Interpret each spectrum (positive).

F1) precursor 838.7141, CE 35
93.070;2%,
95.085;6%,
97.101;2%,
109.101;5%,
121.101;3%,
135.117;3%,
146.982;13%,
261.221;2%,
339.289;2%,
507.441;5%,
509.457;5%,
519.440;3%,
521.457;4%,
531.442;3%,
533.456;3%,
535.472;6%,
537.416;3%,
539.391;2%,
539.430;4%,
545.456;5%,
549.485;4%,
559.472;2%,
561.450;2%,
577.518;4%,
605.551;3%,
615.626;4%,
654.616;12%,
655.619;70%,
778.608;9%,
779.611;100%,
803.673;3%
Ion formula probably C50H96NO8+. This scan alone may not settle the call. RT = 577 s

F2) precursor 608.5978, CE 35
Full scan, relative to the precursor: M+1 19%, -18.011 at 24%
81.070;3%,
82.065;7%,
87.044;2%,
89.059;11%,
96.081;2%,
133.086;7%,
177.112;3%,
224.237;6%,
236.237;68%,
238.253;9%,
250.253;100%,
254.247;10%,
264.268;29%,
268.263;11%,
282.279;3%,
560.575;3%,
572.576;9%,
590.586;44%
Ion C39H78NO3+, likely [M+H]+ of C39H77NO3; structure open. Likely class: Sphingolipids. RT = 579 s.
Peak assignments: 590.586 C39H76NO2+ (loss of H2O); 572.576 C39H74NO+ (loss of 2 H2O); 268.263 C17H34NO+; 264.268 C18H34N+; 254.247 C16H32NO+; 250.253 C17H32N+; 238.253 C16H32N+; 236.237 C16H30N+; 224.237 C15H30N+; 82.065 C5H8N+

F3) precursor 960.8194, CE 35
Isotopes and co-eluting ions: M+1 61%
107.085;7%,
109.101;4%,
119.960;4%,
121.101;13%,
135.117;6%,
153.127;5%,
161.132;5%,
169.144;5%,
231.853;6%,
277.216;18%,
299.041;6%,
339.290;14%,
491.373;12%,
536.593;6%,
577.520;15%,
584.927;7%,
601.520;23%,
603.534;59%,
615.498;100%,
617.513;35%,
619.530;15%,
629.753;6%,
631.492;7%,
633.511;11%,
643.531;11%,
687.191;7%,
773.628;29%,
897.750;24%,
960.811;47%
Ion formula probably C59H110NO8+. RT = 584 s.
Peak assignments: 960.811 C59H110NO8+ (precursor); 897.750 C57H101O7+ (loss of C2H9NO); 773.628 C48H85O7+; 631.492 C39H67O6+; 619.530 C39H71O5+; 617.513 C39H69O5+; 615.498 C39H67O5+; 603.534 C39H71O4+; 601.520 C39H69O4+; 577.520 C37H69O4+; 491.373 C30H51O5+; 339.290 C21H39O3+; 277.216 C18H29O2+; 161.132 C12H17+; 153.127 C10H17O+; 135.117 C10H15+; 121.101 C9H13+; 107.085 C8H11+

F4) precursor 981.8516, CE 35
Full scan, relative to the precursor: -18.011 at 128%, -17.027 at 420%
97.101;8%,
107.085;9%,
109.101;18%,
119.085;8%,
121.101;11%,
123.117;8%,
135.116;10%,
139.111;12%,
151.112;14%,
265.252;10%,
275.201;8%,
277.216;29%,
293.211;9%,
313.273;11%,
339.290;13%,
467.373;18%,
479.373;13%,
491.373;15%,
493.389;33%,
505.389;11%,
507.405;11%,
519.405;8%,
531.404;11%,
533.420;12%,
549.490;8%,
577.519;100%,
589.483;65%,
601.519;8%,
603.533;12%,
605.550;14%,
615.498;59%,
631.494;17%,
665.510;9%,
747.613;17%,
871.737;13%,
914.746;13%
Small ions: 151.112 C10H15O+, 139.111 C9H15O+, 135.116 C10H15+, 123.117 C9H15+, 121.101 C9H13+, 119.085 C9H11+, 109.101 C8H13+, 107.085 C8H11+, 97.101 C7H13+. RT = 584 s

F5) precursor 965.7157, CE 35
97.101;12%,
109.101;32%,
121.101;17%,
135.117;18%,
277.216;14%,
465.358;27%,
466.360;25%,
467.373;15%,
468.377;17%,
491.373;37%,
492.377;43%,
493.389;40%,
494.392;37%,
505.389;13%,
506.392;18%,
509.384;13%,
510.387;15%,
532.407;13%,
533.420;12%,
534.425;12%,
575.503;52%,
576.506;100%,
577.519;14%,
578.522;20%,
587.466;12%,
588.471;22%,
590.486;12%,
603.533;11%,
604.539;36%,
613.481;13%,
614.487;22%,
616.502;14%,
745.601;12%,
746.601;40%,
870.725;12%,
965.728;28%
Small ions: 135.117 C10H15+, 121.101 C9H13+, 109.101 C8H13+, 97.101 C7H13+. The spectrum may be mixed. RT = 585 s

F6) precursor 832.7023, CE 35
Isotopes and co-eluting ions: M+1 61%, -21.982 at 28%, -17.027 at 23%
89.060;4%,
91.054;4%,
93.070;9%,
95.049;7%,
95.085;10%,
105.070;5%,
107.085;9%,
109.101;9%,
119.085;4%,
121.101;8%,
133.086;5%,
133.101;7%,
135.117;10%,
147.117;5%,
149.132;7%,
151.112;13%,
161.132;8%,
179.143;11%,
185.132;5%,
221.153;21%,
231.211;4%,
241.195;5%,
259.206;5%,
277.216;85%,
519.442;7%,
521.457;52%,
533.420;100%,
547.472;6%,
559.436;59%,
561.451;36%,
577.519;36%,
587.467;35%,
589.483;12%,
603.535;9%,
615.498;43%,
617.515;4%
Ion formula probably C51H94NO7+. Likely class: Glycerolipids. RT = 588 s.
Peak assignments: 617.515 C39H69O5+; 615.498 C39H67O5+; 603.535 C39H71O4+; 589.483 C37H65O5+; 587.467 C37H63O5+; 577.519 C37H69O4+; 561.451 C35H61O5+; 559.436 C35H59O5+; 547.472 C35H63O4+; 533.420 C33H57O5+; 521.457 C33H61O4+; 519.442 C33H59O4+; 277.216 C18H29O2+; 259.206 C18H27O+; 241.195 C18H25+; 231.211 C17H27+; 221.153 C14H21O2+; 185.132 C14H17+; 179.143 C12H19O+; 161.132 C12H17+; 151.112 C10H15O+; 149.132 C11H17+; 147.117 C11H15+; 135.117 C10H15+; 121.101 C9H13+; 119.085 C9H11+; 109.101 C8H13+; 107.085 C8H11+; 105.070 C8H9+; 95.085 C7H11+; 95.049 C6H7O+; 93.070 C7H9+; 91.054 C7H7+

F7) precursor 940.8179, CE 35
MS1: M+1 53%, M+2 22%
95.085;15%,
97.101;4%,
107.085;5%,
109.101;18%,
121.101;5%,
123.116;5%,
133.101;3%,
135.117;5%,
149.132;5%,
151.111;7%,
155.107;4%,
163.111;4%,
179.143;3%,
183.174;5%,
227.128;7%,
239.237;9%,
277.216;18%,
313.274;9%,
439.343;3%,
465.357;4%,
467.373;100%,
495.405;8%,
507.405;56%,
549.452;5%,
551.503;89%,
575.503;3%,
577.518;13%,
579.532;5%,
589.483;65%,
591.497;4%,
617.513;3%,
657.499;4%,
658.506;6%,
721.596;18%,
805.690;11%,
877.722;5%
Small ions: 151.111 C10H15O+, 149.132 C11H17+, 123.116 C9H15+, 109.101 C8H13+, 95.085 C7H11+. RT = 596 s

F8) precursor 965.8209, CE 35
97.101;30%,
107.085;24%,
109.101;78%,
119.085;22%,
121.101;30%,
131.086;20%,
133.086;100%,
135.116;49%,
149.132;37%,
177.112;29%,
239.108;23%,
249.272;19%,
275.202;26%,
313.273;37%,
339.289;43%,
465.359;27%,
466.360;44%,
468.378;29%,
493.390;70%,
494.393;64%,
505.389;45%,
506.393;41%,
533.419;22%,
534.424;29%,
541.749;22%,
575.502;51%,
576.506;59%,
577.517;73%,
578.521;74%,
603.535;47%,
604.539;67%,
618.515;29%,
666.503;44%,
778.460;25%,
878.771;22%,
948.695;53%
Small ions: 149.132 C11H17+, 135.116 C10H15+, 131.086 C10H11+, 121.101 C9H13+, 119.085 C9H11+, 109.101 C8H13+, 107.085 C8H11+, 97.101 C7H13+. RT = 598 s

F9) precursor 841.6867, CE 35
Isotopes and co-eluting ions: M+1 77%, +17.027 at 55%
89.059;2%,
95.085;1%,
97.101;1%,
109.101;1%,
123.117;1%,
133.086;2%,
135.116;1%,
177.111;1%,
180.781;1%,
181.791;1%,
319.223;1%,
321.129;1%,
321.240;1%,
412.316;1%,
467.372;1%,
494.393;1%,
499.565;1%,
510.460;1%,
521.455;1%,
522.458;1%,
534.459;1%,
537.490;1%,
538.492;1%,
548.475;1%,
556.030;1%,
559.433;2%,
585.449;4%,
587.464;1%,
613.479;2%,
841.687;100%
Ion formula probably C51H94NaO7+. RT = 601 s.
Peak assignments: 841.687 C51H94NaO7+ (precursor); 613.479 C37H66NaO5+; 585.449 C35H62NaO5+; 467.372 C28H51O5+; 321.240 C18H34NaO3+; 319.223 C18H32NaO3+; 135.116 C10H15+; 123.117 C9H15+; 109.101 C8H13+; 97.101 C7H13+; 95.085 C7H11+

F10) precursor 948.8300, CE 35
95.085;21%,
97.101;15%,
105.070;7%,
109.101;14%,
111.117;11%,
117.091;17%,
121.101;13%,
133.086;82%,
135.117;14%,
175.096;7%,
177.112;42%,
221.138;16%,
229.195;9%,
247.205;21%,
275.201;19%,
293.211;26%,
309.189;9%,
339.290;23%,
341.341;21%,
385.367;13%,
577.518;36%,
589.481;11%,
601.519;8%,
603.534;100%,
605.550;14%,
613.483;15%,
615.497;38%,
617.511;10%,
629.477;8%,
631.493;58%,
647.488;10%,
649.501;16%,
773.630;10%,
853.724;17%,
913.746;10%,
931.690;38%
Small ions: 135.117 C10H15+, 121.101 C9H13+, 117.091 C6H13O2+, 111.117 C8H15+, 109.101 C8H13+, 105.070 C8H9+, 97.101 C7H13+, 95.085 C7H11+. RT = 612 s

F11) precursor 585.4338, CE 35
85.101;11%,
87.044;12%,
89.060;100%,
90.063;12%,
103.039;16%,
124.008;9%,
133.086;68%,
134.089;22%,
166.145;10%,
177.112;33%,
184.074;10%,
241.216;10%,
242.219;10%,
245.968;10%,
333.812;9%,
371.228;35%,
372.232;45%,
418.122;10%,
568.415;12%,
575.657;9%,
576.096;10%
Small ions: 103.039 C4H7O3+, 89.060 C4H9O2+, 87.044 C4H7O2+, 85.101 C6H13+. Often a marker: 89.060 (polyethylene glycol unit); isomers are possible. RT = 619 s

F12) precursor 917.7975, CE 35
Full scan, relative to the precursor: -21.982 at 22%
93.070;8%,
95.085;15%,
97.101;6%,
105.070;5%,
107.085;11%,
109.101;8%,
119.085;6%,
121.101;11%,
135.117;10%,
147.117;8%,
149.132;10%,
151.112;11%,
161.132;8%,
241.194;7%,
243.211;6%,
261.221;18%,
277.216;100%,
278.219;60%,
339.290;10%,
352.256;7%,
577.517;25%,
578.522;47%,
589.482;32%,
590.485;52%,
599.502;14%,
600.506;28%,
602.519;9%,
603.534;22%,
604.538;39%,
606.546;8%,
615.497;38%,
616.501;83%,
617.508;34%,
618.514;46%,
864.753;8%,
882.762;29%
Ion formula probably C57H106NO7+. The selected precursor is its M+1 isotope peak. RT = 646 s

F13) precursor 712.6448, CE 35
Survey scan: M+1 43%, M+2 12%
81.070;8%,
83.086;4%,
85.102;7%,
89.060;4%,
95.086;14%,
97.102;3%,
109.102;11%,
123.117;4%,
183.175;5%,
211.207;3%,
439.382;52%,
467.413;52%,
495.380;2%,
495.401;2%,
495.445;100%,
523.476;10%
The ion is C43H86NO6+. This scan alone may not settle the call. RT = 657 s

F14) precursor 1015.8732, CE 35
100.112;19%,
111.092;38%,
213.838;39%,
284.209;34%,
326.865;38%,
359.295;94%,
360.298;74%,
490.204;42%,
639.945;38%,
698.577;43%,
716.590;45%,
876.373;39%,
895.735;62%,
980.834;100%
Losses from the precursor: H2O + NH3 to 980.834. Small ions: 111.092 C6H11N2+, 100.112 C6H14N+. RT = 664 s

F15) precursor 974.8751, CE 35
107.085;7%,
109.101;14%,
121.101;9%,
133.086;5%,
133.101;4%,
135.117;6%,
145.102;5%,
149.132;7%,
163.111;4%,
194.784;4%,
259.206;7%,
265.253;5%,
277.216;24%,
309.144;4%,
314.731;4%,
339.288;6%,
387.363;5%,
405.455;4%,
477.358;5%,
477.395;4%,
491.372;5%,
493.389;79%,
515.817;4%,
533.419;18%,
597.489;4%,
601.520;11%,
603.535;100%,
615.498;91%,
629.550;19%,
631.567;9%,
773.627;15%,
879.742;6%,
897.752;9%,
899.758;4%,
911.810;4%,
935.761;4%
Small ions: 149.132 C11H17+, 135.117 C10H15+, 121.101 C9H13+, 109.101 C8H13+, 107.085 C8H11+. RT = 672 s

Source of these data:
Organism or sample type: Homo sapiens
MS platform: Obitrap ID-X Tribrid
Clinical group: deceased body donor
Decomposition stage: Fresh
Material: tibial bone
Time: 2-10 days (fresh, pre-placement)
Method: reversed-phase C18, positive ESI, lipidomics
Title: The “ForensOMICS” approach to forensic post-mortem interval estimation: combining metabolomics, lipidomics and proteomics for the analysis human skeletal remains
Repository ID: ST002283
